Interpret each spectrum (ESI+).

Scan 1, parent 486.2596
120.0912 68
125.0608 52 C7H9O2+
126.0908 93 C7H12NO+
140.1084 137
150.0923 67 C9H12NO+
161.0950 55
161.1325 117 C12H17+
166.0880 69
180.1017 164 C10H14NO2+
182.0810 351 C9H12NO3+
188.1596 63
232.1104 51 C17H14N+
255.2103 57 C19H27+
273.1231 59 C15H17N2O3+
273.2202 102
285.1234 109 C16H17N2O3+
285.1646 55
286.1318 106 C16H18N2O3+•
287.1568 66
288.1437 86 C13H22NO6+
301.1583 60
302.1676 72
329.1505 114 C18H21N2O4+
343.1669 62
345.1418 232
346.1502 419 C18H22N2O5+•
346.2062 52
347.1573 73
361.1753 777 C19H25N2O5+
362.1787 174
383.2939 74
412.3195 87
426.2359 206 C24H32N3O4+ loss of C2H4O2
427.2423 52
430.3279 250
486.2589 999 precursor
-> Ion C26H36N3O6+, likely [M+H]+ of C26H35N3O6; structure open. This scan alone may not settle the call. RT = 6.2 min

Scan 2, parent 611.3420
108.0844 130
126.0927 108
148.0750 75 C9H10NO+
150.0896 365
151.0953 83
164.0694 83
166.0822 80 C4H12N3O4+
168.1031 999 C9H14NO2+
169.1036 161
180.1007 156
195.0854 86 C7H15O6+
223.1052 102
233.1627 97
274.1152 70
275.1764 340 C16H23N2O2+
276.1783 119
277.1579 85 C20H21O+
285.1220 71 C16H17N2O3+
293.1827 432 C11H25N4O5+
294.1893 110
301.1576 77 C22H21O+
304.1495 86 C12H22N3O6+
317.1450 242 C12H21N4O6+
318.1467 74
331.1661 130 C18H23N2O4+
343.1708 120 C24H23O2+
361.1761 97 C19H25N2O5+
466.2332 102 C26H32N3O5+
484.2437 652 C26H34N3O6+
485.2534 126 C28H37O7+
488.2289 77
489.2440 67
593.3278 86
594.3286 68
609.3226 177
611.3455 81 precursor
-> Ion C33H47N4O7+, likely [M+H]+ of C33H46N4O7; structure open. Class: Tetrapyrroles and derivatives. This scan alone may not settle the call. RT = 6.6 min

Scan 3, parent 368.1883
47.9820 92
97.0125 109
105.0711 289 C8H9+
107.0887 143
116.0712 141 C5H10NO2+
116.1043 94
117.0711 251 C9H9+
119.0869 148
131.0172 191 C5H7O2S+
131.0907 167
132.0125 999 C4H6NO2S+
133.0117 144 C8H5S+
135.1157 125 C10H15+
137.0374 121
139.0605 122
145.1020 183 C11H13+
146.0272 133 C5H8NO2S+
149.0488 99
156.0197 114
160.1080 106
169.1031 104
184.0436 117 C8H10NO2S+
187.1446 216
201.1605 97
204.1716 110
211.1082 111
219.1294 105
262.1600 265 C19H20N+
263.1620 146
275.1673 93 C14H27O3S+ loss of C5H3NO
297.0740 102
308.1707 654
309.1695 98
322.1852 314 C18H28NO2S+ loss of CH2O2
323.1831 204
368.1901 166 precursor
-> Ion formula probably C19H30NO4S+. RT = 6.6 min

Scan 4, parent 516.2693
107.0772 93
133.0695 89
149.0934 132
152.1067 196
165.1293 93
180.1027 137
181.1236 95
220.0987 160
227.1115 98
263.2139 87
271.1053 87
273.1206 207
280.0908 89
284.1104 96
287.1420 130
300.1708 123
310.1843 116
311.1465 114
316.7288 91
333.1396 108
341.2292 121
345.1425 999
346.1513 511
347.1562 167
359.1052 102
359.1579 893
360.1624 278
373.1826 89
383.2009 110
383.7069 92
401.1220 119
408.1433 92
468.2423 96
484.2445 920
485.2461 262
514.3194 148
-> Neutral losses: CH4O to 484.2445. RT = 6.7 min

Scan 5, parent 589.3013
166.0906 63
168.1061 91
180.1051 77
181.1025 72 C14H13+
241.0652 62
242.1188 62 C15H16NO2+
256.1163 69
259.1455 84 C15H19N2O2+
271.1418 64
285.1100 58 C12H17N2O6+
299.1742 107 C18H23N2O2+
300.1757 112 C22H22N+
301.1561 60 C17H21N2O3+
343.1254 106
343.1604 118 C14H23N4O6+
344.1720 73
390.2149 77
391.1862 91 C20H27N2O6+
392.1944 134
393.1919 80 C22H25N4O3+
406.2115 88 C24H28N3O3+
407.2121 72 C28H27N2O+
420.2339 166 C30H30NO+
435.3103 59
450.2014 369 C25H28N3O5+
451.2032 90
453.1866 60
464.2171 648 C26H30N3O5+
465.2228 999 C26H31N3O5+•
466.2301 309
467.2372 108
468.2343 80
469.2542 71
572.2695 61
583.5659 60
589.3004 156 precursor
-> Ion C33H41N4O6+, likely [M+H]+ of C33H40N4O6; structure open. RT = 6.0 min.
Structure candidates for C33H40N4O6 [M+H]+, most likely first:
0.39 C=CC1=C(C)C(CC2=NC(=Cc3[nH]c(CC4NC(=O)C(C)=C4CC)c(C)c3CCC(=O)O)C(CCC(=O)O)=C2C)NC1=O
0.04 CCC1=C(C)C(C=c2[nH]c(=Cc3[nH]c(CC4NC(=O)C(C)=C4CC)c(C)c3CCC(=O)O)c(CCC(=O)O)c2C)=NC1=O
0.04 CCC1=C(C)C(=CC2=NC(=Cc3[nH]c(CC4NC(=O)C(C)=C4CC)c(C)c3CCC(=O)O)C(CCC(=O)O)=C2C)NC1=O (in silico)
0.03 CCC1=C(C)C(=O)N=C1C=c1[nH]c(=Cc2[nH]c(CC3NC(=O)C(CC)=C3C)c(C)c2CCC(=O)O)c(CCC(=O)O)c1C
0.50 not listed

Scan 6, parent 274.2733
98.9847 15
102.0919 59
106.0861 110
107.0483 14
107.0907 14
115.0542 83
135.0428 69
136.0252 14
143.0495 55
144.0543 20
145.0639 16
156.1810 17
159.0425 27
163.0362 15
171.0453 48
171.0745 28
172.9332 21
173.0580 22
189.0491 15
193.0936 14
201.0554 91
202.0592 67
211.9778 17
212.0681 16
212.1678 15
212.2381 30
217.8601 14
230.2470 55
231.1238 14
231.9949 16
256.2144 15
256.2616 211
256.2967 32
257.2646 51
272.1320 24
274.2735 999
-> Ion formula probably C16H36NO2+. RT = 7.0 min

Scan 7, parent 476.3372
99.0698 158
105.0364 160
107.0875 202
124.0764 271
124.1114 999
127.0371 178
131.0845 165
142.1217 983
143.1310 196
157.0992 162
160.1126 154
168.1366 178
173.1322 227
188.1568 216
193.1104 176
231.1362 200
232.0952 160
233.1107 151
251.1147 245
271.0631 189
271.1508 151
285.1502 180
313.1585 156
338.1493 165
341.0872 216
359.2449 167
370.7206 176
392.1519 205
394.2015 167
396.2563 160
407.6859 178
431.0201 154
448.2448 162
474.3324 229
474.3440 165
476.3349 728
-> Ion formula probably C28H46NO5+. This scan alone may not settle the call. RT = 6.7 min

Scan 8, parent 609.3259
108.0817 44 C7H10N+
150.0923 201 C9H12NO+
152.0685 47
166.0871 50 C9H12NO2+
168.1019 313 C9H14NO2+
180.0991 124
221.0988 46
275.1731 94
287.1574 44 C8H23N4O7+
289.1521 58
293.1863 236 C16H25N2O3+
294.1832 70
302.1636 48 C20H20N3+
317.1469 232 C12H21N4O6+
331.1656 249 C18H23N2O4+
332.1688 72
333.1597 48 C21H21N2O2+
343.1661 50 C19H23N2O4+
466.2325 74 C26H32N3O5+
468.2436 57
469.2454 47
484.2417 999 C26H34N3O6+
485.2468 276
486.2562 94
591.3149 86 C33H43N4O6+ loss of H2O
593.3398 42
609.3304 158 precursor
-> Ion C33H45N4O7+, likely [M+H]+ of C33H44N4O7; structure open. This scan alone may not settle the call. RT = 6.7 min.
Structure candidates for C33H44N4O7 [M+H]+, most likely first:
0.11 CCC1=C(C)C(Cc2[nH]c(Cc3[nH]c(CC4NC(=O)C(C)=C4CCO)c(C)c3CCC(=O)O)c(CCC(=O)O)c2C)NC1=O
0.89 not listed

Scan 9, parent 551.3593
299.1760 307 C18H23N2O2+
300.1829 546 C18H24N2O2+•
301.1904 670 C18H25N2O2+
302.1938 124
424.2635 60 C30H34NO+
425.2681 109 C27H37O4+
426.2747 999 C25H36N3O3+
427.2784 317
428.2834 44
549.3439 124
551.3591 508 precursor
-> Ion formula probably C32H47N4O4+. RT = 6.2 min

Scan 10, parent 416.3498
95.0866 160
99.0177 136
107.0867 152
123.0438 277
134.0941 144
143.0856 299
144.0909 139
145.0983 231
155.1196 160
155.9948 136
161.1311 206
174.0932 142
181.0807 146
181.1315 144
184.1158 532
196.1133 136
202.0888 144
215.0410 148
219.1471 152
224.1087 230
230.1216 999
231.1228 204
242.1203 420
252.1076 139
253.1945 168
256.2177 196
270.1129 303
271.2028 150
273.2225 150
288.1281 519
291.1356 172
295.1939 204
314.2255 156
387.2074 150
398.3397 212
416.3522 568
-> Ion formula probably C27H46NO2+. This scan alone may not settle the call. Much of the strong signal is not assigned to this ion. RT = 6.8 min

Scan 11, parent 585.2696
111.0815 110 C7H11O+
159.0909 136 C10H11N2+
166.0859 110 C9H12NO2+
168.1072 106
197.0664 110 C7H9N4O3+
206.0712 109 C13H8N3+
217.0774 115 C15H9N2+
217.1799 106 C12H25O3+
253.1354 205 C16H17N2O+
258.1590 107 C15H20N3O+
267.0929 133 C19H11N2+
270.1374 107 C16H18N2O2+•
271.1405 219 C11H19N4O4+
290.1494 139 C15H20N3O3+
297.1242 999 C17H17N2O3+
298.1230 183 C21H16NO+
299.1348 147 C12H19N4O5+
300.1320 130 C13H20N2O6+•
325.1154 157 C13H17N4O6+
329.0668 116
343.1230 310 C22H17NO3+•
397.2313 122
402.1758 107
422.3478 110
436.3138 113
450.0936 115
462.2197 169 C30H28N3O2+
467.1888 112
468.2041 109
509.2157 113 C30H29N4O4+ loss of C3H8O2
519.3166 113
523.2177 154
530.2908 109
567.2741 154
583.2571 558
585.2678 686 precursor
-> Ion formula probably C33H37N4O6+. RT = 7.0 min

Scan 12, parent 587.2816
155.0746 146
156.0805 284 C11H10N+
168.0986 260 C4H14N3O4+
193.1434 168
197.0582 282 C11H7N3O+•
212.1320 149 C14H16N2+•
224.1245 166 C7H18N3O5+
239.0990 151 C6H15N4O6+
255.1472 512
256.1522 166
258.1559 153
268.1190 149 C13H18NO5+
283.1039 149 C11H15N4O5+
296.0093 149
297.1214 260
299.1403 463 C17H19N2O3+
301.1166 157
301.1527 250
318.0567 153
343.1265 385 C18H19N2O5+
344.1268 168
353.1521 153
407.1559 149
429.7373 157
443.6899 159
447.1719 211
463.2066 248
464.2135 284
465.2075 217 C31H29O4+
487.2144 149
498.2273 153 C31H32NO5+ loss of C2H7N3O
500.3103 149
527.2589 187
554.2765 159
585.3817 153
587.2852 999 precursor
-> Ion formula probably C33H39N4O6+. This scan alone may not settle the call. RT = 6.8 min.
Structure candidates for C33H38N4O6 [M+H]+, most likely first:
0.08 CC=C1C(=Cc2[nH]c(C=c3[nH]c(=CC4=NC(=O)C(CC)=C4C)c(C)c3CCC(=O)O)c(CCC(=O)O)c2C)N=C(O)C1C
0.06 CCC1=C(C)C(C=c2[nH]c(=Cc3[nH]c(C=C4NC(=O)C(C)=C4CC)c(C)c3CCC(=O)O)c(CCC(=O)O)c2C)=NC1=O
0.86 not listed

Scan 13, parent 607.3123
76.8829 55
108.0802 104 C7H10N+
122.1022 64
126.0897 90
133.0675 71
145.0998 54
148.0753 259 C9H10NO+
149.0793 53
150.0907 329 C9H12NO+
166.0860 683 C9H12NO2+
167.0914 83
168.1027 999 C9H14NO2+
180.1038 99
233.1666 129 C14H21N2O+
236.0916 61 C12H14NO4+
273.1576 170
275.1748 338 C16H23N2O2+
286.1416 55
287.1374 53 C16H19N2O3+
291.1674 74 C11H23N4O5+
292.1732 65
293.1844 783 C16H25N2O3+
299.1389 54 C17H19N2O3+
301.1567 112
302.1581 58
313.1487 61 C13H21N4O5+
329.0735 63
461.1454 51
465.2216 92
468.2533 59 C31H34NO3+
480.2294 53 C30H30N3O3+
483.2393 50 C28H35O7+
484.2404 51
544.2200 52
549.7755 57
593.3369 65
-> Ion C33H43N4O7+, likely [M+H]+ of C33H42N4O7; structure open. RT = 6.4 min

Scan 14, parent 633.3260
126.0928 122
138.0897 142 C6H13NNaO+
144.0816 96 C10H10N+
148.0733 218 C7H11NNaO+
161.0705 166 C9H9N2O+
179.9487 103
185.1697 110
211.7747 170
222.1225 105
255.1103 143
272.1801 100
287.1390 114
293.1079 100
297.1554 219
299.1422 115
309.1832 111
311.1541 104
315.1700 999
316.1737 310
325.0901 97 C14H14N4NaO4+
329.1021 119
331.1636 116
333.1730 110
343.1578 107
345.1483 123
375.1893 107
386.2177 124
416.9616 100
419.7181 97
423.1499 105 C21H24N2NaO6+
442.7325 100
542.6445 99
552.2765 100
587.1685 100
597.3611 142
633.3212 361 precursor
-> Ion C33H46N4NaO7+, likely [M+Na]+ of C33H46N4O7; structure open. This ion alone may not settle the call. RT = 6.5 min

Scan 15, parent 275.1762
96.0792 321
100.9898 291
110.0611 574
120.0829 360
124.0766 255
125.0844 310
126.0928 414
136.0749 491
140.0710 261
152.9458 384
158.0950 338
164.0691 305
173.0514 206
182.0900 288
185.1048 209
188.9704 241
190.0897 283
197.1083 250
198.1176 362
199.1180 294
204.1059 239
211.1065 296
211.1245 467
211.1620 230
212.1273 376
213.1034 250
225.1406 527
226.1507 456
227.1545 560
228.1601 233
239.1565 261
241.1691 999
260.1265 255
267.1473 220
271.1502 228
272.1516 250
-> Neutral losses: 2 H2O to 239.1565, CH2O2 + H2O to 211.1620. By mass alone: 124.0766 C7H10NO+, 110.0611 C6H8NO+. Tentative formulas, best first: C16H23N2O2+ (35% of fragment height). RT = 6.1 min

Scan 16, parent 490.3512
123.0815 94 C8H11O+
133.0990 96
136.1103 83
158.0616 96
159.1187 105
161.1334 241 C12H17+
166.0478 73
166.0875 136 C9H12NO2+
168.1035 102
178.1219 108 C11H16NO+
201.0532 92 C12H9O3+
214.1653 96
241.1288 90
244.1126 73 C18H14N+
253.0875 73 C16H13O3+
255.2070 257
256.2258 74 C15H30NO2+
273.2205 655 C19H29O+
274.2261 216
341.1350 79
367.1277 88
367.1379 76
383.2937 355 C26H39O2+
384.2946 122
394.3132 89 C27H40NO+ loss of C2H8O4
412.3224 421 C27H42NO2+ loss of C2H6O3
412.3656 75
413.3197 97
414.3138 78
430.3310 999 C27H44NO3+ loss of C2H4O2
431.3364 298
431.3952 99
432.3468 119 C27H46NO3+ loss of C2H2O2
472.1827 73
472.3466 170
490.3529 421 precursor
-> Ion C29H48NO5+, likely [M+H]+ of C29H47NO5; structure open. Class: Steroids and steroid derivatives. RT = 6.1 min.
Structure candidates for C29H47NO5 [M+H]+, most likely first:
0.15 CC(=O)OC1CC(CO)CNC12OC1CC3C4CCC5CC(O)CCC5(C)C4CCC3(C)C1C2C (in silico)
0.03 CC(=O)OC1CCC2(C)C(CCC3C2CCC2(C)C3CC3OC4(NCC(CO)CC4O)C(C)C32)C1 (in silico)
0.82 not listed

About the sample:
Sample origin: Homo sapiens
Mass spectrometer: maXis
Study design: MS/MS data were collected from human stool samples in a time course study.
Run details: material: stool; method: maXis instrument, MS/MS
Data set: Human Stool Study from Human Stool
Repository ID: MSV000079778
